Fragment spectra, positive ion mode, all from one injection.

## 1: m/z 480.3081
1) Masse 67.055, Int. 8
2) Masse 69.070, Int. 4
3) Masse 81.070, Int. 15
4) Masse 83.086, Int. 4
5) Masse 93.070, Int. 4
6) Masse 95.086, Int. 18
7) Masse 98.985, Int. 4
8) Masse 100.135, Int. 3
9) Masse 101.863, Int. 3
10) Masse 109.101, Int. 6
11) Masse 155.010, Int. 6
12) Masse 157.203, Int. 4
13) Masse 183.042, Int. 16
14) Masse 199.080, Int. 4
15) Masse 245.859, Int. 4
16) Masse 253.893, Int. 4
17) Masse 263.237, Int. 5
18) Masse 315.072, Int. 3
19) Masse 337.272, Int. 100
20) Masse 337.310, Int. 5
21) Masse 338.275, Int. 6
Tentatively CCCCCC=CCC=CCCCCCCCC(=O)OCC(O)COP(=O)(O)OCC or a related isomer (C23H43O7P, [M+NH4]+). (p = 0.52). Elutes at 839 s.
Annotated peaks: 67.055: C5H7+ | 69.070: C5H9+ | 81.070: C6H9+ | 95.086: C7H11+ | 98.985: H4O4P+ | 109.101: C8H13+ | 155.010: C3H8O5P+ | 183.042: C5H12O5P+ | 263.237: C18H31O+ | 337.272: C21H37O3+ | 337.310: C22H41O2+
Structure candidates for C23H43O7P [M+NH4]+, most likely first: 30% CCCCCC=CCC=CCCCCCCCC(=O)OCC(O)COP(=O)(O)OCC | 4% CCCCCC=CCC=CCCCCCCCC(=O)OC(CO)COP(=O)(O)OCC (in silico) | 66% not listed

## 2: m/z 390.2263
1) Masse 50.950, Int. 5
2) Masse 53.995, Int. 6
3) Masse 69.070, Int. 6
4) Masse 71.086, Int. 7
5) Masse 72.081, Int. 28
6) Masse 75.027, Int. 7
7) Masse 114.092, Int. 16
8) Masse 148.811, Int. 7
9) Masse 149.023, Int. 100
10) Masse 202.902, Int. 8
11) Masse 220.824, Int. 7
Ion formula probably C22H32NO5+. (p = 0.84). Elutes at 829 s.
Annotated peaks: 69.070: C5H9+ | 71.086: C5H11+ | 72.081: C4H10N+ | 114.092: C6H12NO+ | 149.023: C8H5O3+

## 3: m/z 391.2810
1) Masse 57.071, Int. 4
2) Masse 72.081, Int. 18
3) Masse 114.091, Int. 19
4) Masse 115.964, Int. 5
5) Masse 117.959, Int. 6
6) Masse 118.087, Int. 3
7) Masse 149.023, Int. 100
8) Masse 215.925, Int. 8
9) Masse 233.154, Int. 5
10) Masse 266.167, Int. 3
Tentatively Dioctyl Phthalate, CCCCCCCCOC(=O)c1ccccc1C(=O)OCCCCCCCC or a related isomer (C24H38O4, [M+H]+). (p = 0.52). Elutes at 860 s.
Annotated peaks: 57.071: C4H9+ | 149.023: C8H5O3+ | 233.154: C15H21O2+

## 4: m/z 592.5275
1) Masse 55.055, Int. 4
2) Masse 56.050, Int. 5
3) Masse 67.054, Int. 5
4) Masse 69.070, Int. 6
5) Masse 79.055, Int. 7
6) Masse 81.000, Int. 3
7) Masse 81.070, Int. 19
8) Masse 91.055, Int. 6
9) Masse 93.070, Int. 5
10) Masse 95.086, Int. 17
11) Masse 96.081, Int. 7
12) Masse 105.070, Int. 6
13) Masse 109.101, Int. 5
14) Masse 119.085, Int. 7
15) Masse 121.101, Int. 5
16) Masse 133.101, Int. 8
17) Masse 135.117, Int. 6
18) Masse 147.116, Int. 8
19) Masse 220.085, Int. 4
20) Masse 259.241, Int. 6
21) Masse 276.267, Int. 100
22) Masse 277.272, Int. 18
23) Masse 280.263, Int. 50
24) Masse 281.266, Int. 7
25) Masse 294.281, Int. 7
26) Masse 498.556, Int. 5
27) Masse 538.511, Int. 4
Ion formula probably C37H70NO4+. (p = 0.81). Elutes at 777 s.
Annotated peaks: 55.055: C4H7+ | 56.050: C3H6N+ | 67.054: C5H7+ | 69.070: C5H9+ | 79.055: C6H7+ | 81.070: C6H9+ | 91.055: C7H7+ | 93.070: C7H9+ | 95.086: C7H11+ | 96.081: C6H10N+ | 105.070: C8H9+ | 109.101: C8H13+ | 119.085: C9H11+ | 121.101: C9H13+ | 133.101: C10H13+ | 135.117: C10H15+ | 147.116: C11H15+ | 259.241: C19H31+ | 276.267: C19H34N+ | 280.263: C18H34NO+

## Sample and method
The study covers: Bacteria, Fungi
Mass spectrometer: Q Exactive Plus
Material: building material coupon swab
Setting: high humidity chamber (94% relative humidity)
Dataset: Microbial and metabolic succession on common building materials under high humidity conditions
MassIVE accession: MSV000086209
